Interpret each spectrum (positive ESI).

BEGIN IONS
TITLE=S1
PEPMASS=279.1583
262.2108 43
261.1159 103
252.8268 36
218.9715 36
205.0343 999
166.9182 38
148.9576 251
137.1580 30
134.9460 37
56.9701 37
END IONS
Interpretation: Tentative composition C16H23O4+. This scan alone may not settle the call. Much of the strong signal is not assigned to this ion. Eluted at 0.1 min.

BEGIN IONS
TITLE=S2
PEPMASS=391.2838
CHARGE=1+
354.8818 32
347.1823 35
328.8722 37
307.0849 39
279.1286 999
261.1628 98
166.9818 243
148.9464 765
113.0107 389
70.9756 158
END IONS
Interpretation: Tentative composition C24H39O4+. This scan alone may not settle the call. Much of the strong signal is not assigned to this ion. Eluted at 0.2 min.

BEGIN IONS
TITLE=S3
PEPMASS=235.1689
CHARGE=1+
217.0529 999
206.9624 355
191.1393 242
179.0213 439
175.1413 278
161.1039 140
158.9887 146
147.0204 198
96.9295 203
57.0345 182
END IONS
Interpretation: Tentative composition C15H23O2+. This scan alone may not settle the call. Much of the strong signal is not assigned to this ion. Eluted at 0.2 min.

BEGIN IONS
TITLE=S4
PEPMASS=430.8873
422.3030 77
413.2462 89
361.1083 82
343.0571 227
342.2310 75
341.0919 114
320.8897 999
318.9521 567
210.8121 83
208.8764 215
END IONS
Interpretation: Likely inorganic or metal-containing ion. This scan alone may not settle the call. Estimated probability 0.70. Eluted at 0.2 min.

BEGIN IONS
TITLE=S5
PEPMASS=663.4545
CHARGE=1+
650.2129 42
607.3901 239 C38H56O4P+
591.3195 47
551.3288 680 C34H48O4P+
495.2658 999 C30H40O4P+
475.7687 38
439.2029 124 C26H32O4P+
158.9120 44
END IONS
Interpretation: Likely Tris(2,4-di-tert-butylphenyl)phosphate, CC(C)(C)c1ccc(OP(=O)(Oc2ccc(C(C)(C)C)cc2C(C)(C)C)Oc2ccc(C(C)(C)C)cc2C(C)(C)C)c(C(C)(C)C)c1 (C42H63O4P, [M+H]+). Likely class: Organic phosphoric acids and derivatives. Estimated probability 0.80. Eluted at 0.3 min.
Possible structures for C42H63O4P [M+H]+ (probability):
- Tris(2,4-di-tert-butylphenyl)phosphate, CC(C)(C)c1ccc(OP(=O)(Oc2ccc(C(C)(C)C)cc2C(C)(C)C)Oc2ccc(C(C)(C)C)cc2C(C)(C)C)c(C(C)(C)C)c1 (0.80)
- tris(3,5-ditert-butylphenyl) phosphate, CC(C)(C)c1cc(OP(=O)(Oc2cc(C(C)(C)C)cc(C(C)(C)C)c2)Oc2cc(C(C)(C)C)cc(C(C)(C)C)c2)cc(C(C)(C)C)c1 (0.04)
- not listed (0.16)

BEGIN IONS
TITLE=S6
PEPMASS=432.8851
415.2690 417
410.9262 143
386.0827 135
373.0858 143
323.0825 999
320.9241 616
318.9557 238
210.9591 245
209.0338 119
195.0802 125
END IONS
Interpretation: Likely inorganic or metal-containing ion. This scan alone may not settle the call. Estimated probability 0.78. Eluted at 0.4 min.

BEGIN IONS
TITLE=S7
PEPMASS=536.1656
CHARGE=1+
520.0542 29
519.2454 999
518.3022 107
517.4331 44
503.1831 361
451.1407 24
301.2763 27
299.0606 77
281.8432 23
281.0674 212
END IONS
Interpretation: Likely siloxane background ion. This scan alone may not settle the call. Estimated probability 0.93. Eluted at 0.4 min.

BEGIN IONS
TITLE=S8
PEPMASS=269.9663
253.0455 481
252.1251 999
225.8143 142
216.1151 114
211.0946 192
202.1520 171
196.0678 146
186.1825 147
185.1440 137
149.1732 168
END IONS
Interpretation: Likely inorganic or metal-containing ion. This scan alone may not settle the call. Estimated probability 0.78. Eluted at 0.4 min.

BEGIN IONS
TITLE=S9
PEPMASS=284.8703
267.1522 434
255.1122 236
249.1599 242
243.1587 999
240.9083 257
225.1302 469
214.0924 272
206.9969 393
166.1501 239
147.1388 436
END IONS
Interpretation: Likely inorganic or metal-containing ion. This scan alone may not settle the call. Estimated probability 0.78. Eluted at 0.5 min.

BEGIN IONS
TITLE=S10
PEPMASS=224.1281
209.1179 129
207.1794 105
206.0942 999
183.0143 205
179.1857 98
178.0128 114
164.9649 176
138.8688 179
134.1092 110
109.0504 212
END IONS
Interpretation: Tentative composition C12H18NO3+. Eluted at 0.5 min.

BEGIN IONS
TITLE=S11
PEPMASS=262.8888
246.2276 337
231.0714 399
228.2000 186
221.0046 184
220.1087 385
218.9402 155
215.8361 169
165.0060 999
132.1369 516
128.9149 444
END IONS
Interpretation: Likely inorganic or metal-containing ion. This scan alone may not settle the call. Estimated probability 0.78. Eluted at 0.5 min.

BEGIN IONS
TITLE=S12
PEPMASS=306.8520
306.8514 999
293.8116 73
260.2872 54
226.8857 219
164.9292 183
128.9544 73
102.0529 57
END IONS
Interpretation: Likely inorganic or metal-containing ion. Estimated probability 0.65. Eluted at 0.5 min.

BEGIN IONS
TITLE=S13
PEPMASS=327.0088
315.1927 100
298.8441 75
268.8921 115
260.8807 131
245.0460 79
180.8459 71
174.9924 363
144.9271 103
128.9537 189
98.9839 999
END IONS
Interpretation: Ion formula C9H19Cl3O4P+; adduct and structure open. This scan alone may not settle the call. Eluted at 0.6 min.

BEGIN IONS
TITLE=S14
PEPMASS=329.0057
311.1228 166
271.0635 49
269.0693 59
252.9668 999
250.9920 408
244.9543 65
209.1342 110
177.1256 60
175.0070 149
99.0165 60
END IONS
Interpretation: Likely inorganic or metal-containing ion. This scan alone may not settle the call. Estimated probability 0.78. Eluted at 0.7 min.

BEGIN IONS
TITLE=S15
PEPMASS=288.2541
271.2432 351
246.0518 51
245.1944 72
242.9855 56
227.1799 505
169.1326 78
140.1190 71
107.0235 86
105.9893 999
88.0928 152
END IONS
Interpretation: Tentative composition C16H34NO3+. This scan alone may not settle the call. Much of the strong signal is not assigned to this ion. Eluted at 0.7 min.

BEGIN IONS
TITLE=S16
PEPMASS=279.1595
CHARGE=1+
225.2034 128
185.2041 112
149.9579 103
149.0234 999 C8H5O3+
109.1478 104
107.9333 109
END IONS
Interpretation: C16H23O4+; most likely C16H22O4 as [M+H]+. No structure assigned. Likely class: Benzene and substituted derivatives. Estimated probability 0.76. Eluted at 1.0 min.
Possible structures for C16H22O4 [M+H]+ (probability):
- Dibutyl phthalate, CCCCOC(=O)c1ccccc1C(=O)OCCCC (0.20)
- Diisobutyl phthalate, CC(C)COC(=O)c1ccccc1C(=O)OCC(C)C (0.05)
- Octyl hydrogen phthalate, CCCCCCCCOC(=O)c1ccccc1C(=O)O (0.05)
- not listed (0.70)

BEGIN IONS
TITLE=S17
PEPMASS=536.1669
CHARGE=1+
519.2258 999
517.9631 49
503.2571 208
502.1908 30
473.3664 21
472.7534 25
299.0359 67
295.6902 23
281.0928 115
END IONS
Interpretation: Likely siloxane background ion. This scan alone may not settle the call. Estimated probability 0.90. Eluted at 1.3 min.

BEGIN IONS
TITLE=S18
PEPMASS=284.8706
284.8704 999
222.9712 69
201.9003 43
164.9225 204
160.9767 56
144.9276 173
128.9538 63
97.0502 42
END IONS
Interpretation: Likely inorganic or metal-containing ion. Estimated probability 0.80. Eluted at 1.4 min.

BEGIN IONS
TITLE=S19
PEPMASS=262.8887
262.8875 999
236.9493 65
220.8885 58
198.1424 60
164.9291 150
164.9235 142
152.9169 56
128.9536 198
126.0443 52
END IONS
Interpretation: Likely inorganic or metal-containing ion. Estimated probability 0.65. Eluted at 1.5 min.

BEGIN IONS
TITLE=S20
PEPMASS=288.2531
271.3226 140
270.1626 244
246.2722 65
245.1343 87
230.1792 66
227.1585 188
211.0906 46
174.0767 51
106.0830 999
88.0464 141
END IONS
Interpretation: Ion formula C16H34NO3+; adduct and structure open. Much of the strong signal is not assigned to this ion. Eluted at 1.8 min.

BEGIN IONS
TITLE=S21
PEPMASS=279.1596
220.8881 129
149.0235 999 C8H5O3+
129.0177 101 C5H5O4+
104.0564 108
END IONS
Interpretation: Tentative composition C16H23O4+. Estimated probability 0.54. Eluted at 2.0 min.
Possible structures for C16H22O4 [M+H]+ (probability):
- Diisobutyl phthalate, CC(C)COC(=O)c1ccccc1C(=O)OCC(C)C (0.30)
- not listed (0.70)

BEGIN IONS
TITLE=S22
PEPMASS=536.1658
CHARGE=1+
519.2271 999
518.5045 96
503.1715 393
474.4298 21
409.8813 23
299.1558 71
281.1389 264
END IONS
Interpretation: Likely siloxane background ion. This scan alone may not settle the call. Estimated probability 0.93. Eluted at 2.3 min.

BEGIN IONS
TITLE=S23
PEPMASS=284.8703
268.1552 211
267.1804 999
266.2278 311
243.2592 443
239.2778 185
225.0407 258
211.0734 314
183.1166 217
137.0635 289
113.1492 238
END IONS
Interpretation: Likely inorganic or metal-containing ion. This scan alone may not settle the call. Estimated probability 0.78. Eluted at 2.5 min.

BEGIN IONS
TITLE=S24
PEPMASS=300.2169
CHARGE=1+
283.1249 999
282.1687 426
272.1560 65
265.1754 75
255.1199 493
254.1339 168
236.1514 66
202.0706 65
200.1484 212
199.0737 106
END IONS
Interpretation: Tentative composition C16H30NO4+. This scan alone may not settle the call. Much of the strong signal is not assigned to this ion. Eluted at 2.8 min.

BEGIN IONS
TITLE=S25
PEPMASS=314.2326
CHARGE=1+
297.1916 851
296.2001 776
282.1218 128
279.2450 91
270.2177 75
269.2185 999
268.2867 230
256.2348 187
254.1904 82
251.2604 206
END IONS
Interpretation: Tentative composition C17H32NO4+. This scan alone may not settle the call. Eluted at 2.9 min.

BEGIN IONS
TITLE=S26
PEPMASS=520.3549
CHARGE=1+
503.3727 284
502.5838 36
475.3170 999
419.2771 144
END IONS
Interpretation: Tentative composition C30H51NO4P+. This scan alone may not settle the call. Eluted at 2.9 min.

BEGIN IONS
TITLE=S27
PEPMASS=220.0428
220.0432 999 precursor
202.1077 57
202.0324 251 C11H8NOS+
184.0971 32
174.0916 24
164.0453 36
150.0628 14
149.0599 52 C9H9O2+
116.0337 11
91.0538 22 C7H7+
END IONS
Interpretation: C11H10NO2S+; most likely C11H9NO2S as [M+H]+. No structure assigned. This scan alone may not settle the call. Estimated probability 0.74. Eluted at 2.9 min.

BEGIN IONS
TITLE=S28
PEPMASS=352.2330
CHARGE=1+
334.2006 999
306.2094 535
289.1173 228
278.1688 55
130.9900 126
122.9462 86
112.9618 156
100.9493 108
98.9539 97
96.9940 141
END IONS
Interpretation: Ion formula C16H34NO7+; adduct and structure open. This scan alone may not settle the call. Much of the strong signal is not assigned to this ion. Eluted at 3.0 min.

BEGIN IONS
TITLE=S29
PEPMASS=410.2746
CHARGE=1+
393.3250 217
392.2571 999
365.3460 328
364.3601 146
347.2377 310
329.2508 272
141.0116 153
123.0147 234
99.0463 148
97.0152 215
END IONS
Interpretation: Tentative composition C19H40NO8+. This scan alone may not settle the call. Much of the strong signal is not assigned to this ion. Eluted at 3.0 min.

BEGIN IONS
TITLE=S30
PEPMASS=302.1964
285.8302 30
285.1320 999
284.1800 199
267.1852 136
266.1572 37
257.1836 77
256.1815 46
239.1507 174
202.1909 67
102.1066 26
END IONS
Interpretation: Tentative composition C15H28NO5+. This scan alone may not settle the call. Much of the strong signal is not assigned to this ion. Eluted at 3.0 min.

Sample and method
Sample origin: Homo sapiens
Instrument: LTQ Orbitrap Velos
Study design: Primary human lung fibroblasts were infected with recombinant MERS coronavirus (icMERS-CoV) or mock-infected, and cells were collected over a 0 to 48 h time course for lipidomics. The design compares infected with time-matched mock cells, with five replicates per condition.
This injection: method: lipidomics LC-MS/MS, positive mode, HSS T3, LTQ Orbitrap Velos; material: primary lung fibroblasts; treatment: mock infection (no virus); time: 36 h
Study: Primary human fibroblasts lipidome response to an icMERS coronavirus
